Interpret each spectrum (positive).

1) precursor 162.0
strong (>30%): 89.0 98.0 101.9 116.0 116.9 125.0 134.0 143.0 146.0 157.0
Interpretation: Likely inorganic or metal-containing ion. Confidence 0.80. Retention time: 1.9 min.

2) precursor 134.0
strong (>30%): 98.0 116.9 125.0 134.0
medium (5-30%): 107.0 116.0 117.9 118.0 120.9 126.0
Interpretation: Likely inorganic or metal-containing ion. Confidence 0.80. Retention time: 1.1 min.

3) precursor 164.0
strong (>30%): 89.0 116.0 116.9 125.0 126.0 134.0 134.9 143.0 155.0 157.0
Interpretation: Likely inorganic or metal-containing ion. Confidence 0.65. Retention time: 1.1 min.

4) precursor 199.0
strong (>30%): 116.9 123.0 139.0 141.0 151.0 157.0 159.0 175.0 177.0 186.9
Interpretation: Likely inorganic or metal-containing ion. Confidence 0.80. Retention time: 1.6 min.

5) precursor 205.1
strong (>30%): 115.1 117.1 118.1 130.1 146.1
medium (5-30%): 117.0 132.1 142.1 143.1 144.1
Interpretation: Assigned ions: 146.1 C9H8NO+, 118.1 C8H8N+, 115.1 C9H7+. Tentatively Tryptophan, NC(Cc1c[nH]c2ccccc12)C(=O)O (C11H12N2O2, [M+H]+). Retention time: 1.2 min.

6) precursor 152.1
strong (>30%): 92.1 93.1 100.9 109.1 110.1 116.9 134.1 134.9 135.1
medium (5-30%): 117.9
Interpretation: Fragment formulas: 110.1 C6H8NO+, 92.1 C6H6N+. Ion formula probably C8H10NO2+. Retention time: 1.0 min.

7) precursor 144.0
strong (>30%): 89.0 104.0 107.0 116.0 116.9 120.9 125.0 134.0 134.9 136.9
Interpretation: Likely inorganic or metal-containing ion. Confidence 0.80. Retention time: 1.6 min.

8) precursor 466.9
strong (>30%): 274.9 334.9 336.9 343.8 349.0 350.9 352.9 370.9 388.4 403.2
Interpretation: Likely inorganic or metal-containing ion. Confidence 0.65. Retention time: 1.5 min.

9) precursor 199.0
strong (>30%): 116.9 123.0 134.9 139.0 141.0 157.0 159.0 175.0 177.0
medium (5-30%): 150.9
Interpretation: Likely inorganic or metal-containing ion. Confidence 0.65. Retention time: 1.1 min.

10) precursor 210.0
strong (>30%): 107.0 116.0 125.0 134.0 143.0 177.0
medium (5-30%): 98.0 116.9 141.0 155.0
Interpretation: Likely inorganic or metal-containing ion. Confidence 0.65. Retention time: 1.6 min.

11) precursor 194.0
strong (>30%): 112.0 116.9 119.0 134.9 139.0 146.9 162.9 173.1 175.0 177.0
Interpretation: Likely inorganic or metal-containing ion. Confidence 0.65. Retention time: 2.0 min.

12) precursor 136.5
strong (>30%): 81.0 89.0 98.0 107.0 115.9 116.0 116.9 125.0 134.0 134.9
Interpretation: Likely inorganic or metal-containing ion. Confidence 0.80. Retention time: 2.0 min.

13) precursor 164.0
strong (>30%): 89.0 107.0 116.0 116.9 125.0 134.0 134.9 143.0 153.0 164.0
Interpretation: Likely inorganic or metal-containing ion. Confidence 0.80. Retention time: 2.0 min.

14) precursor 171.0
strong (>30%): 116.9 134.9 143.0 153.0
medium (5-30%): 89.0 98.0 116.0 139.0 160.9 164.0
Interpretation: Likely inorganic or metal-containing ion. Confidence 0.80. Retention time: 1.8 min.

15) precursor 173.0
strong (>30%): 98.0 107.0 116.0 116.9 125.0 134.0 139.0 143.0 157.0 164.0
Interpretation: Likely inorganic or metal-containing ion. Confidence 0.65. Retention time: 1.2 min.

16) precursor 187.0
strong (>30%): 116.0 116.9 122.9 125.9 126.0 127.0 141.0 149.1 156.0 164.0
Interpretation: Likely inorganic or metal-containing ion. Confidence 0.65. Retention time: 2.0 min.

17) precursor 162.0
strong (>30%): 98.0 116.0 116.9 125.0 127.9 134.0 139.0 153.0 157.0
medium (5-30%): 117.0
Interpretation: Likely inorganic or metal-containing ion. Confidence 0.65. Retention time: 1.1 min.

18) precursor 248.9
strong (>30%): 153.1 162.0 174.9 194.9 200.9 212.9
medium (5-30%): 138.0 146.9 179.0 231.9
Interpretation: Likely inorganic or metal-containing ion. Confidence 0.65. Retention time: 2.0 min.

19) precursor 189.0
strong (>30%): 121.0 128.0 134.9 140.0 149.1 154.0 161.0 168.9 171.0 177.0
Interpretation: Likely inorganic or metal-containing ion. Confidence 0.65. Retention time: 2.0 min.

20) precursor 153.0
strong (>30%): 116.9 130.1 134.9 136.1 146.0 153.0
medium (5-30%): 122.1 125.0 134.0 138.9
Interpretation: Likely inorganic or metal-containing ion. This scan alone may not settle the call. Confidence 0.78. Retention time: 1.4 min.

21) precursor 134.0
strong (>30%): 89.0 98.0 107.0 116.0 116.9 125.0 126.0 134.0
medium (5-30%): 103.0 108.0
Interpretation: Likely inorganic or metal-containing ion. Confidence 0.80. Retention time: 1.7 min.

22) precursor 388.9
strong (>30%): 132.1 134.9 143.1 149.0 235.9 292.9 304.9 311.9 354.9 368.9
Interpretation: Likely inorganic or metal-containing ion. Confidence 0.65. Retention time: 1.9 min.

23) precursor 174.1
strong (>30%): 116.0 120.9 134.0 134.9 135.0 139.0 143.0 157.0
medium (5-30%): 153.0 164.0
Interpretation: Ion formula probably C8H9NNaO2+. This ion alone may not settle the call. Retention time: 1.0 min.

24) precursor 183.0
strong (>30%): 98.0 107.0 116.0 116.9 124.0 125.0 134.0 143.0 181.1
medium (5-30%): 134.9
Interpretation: Likely inorganic or metal-containing ion. Confidence 0.65. Retention time: 1.9 min.

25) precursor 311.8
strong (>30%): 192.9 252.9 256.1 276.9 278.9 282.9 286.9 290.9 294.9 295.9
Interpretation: Likely inorganic or metal-containing ion. Confidence 0.65. Retention time: 1.9 min.

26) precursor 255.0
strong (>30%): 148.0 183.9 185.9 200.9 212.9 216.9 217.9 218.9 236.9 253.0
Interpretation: Likely inorganic or metal-containing ion. Confidence 0.65. Retention time: 1.3 min.

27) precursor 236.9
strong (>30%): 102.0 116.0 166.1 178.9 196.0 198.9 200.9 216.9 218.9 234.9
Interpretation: Likely inorganic or metal-containing ion. Confidence 0.65. Retention time: 1.8 min.

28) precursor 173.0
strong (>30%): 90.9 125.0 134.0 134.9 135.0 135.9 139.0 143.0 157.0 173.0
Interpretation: Likely inorganic or metal-containing ion. Confidence 0.65. Retention time: 1.7 min.

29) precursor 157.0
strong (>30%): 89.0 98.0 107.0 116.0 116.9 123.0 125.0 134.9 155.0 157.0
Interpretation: Likely inorganic or metal-containing ion. Confidence 0.65. Retention time: 1.9 min.

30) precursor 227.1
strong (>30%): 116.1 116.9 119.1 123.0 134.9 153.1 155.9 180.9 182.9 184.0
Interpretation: Composition C11H12N2NaO2+; not identified further. This ion alone may not settle the call. Retention time: 1.4 min.

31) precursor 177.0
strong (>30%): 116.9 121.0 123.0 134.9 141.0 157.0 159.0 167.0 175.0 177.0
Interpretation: Likely inorganic or metal-containing ion. Confidence 0.65. Retention time: 1.3 min.

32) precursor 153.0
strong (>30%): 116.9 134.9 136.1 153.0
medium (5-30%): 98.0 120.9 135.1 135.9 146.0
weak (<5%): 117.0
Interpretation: Likely inorganic or metal-containing ion. This scan alone may not settle the call. Confidence 0.67. Retention time: 2.0 min.

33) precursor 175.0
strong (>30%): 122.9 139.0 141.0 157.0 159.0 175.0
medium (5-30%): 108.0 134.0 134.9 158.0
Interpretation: Likely inorganic or metal-containing ion. Confidence 0.65. Retention time: 1.4 min.

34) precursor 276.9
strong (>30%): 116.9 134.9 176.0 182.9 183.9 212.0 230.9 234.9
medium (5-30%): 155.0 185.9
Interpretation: Likely inorganic or metal-containing ion. Confidence 0.65. Retention time: 1.7 min.

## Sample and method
Species: Homo sapiens
Mass spectrometer: maXis
Preparation in this study: Sputum extracted sequentially with ethyl acetate then methanol, dried, redissolved in methanol. Bruker maXis qTOF, water/acetonitrile gradient with 0.1% formic acid, positive mode data-dependent MS/MS.
Clinical group: cystic fibrosis
Method: maXis qTOF, positive mode
Material: sputum
Extract: ethyl acetate then methanol
Project: 4y longitudinal
Keywords: cystic fibrosis, sputum
Repository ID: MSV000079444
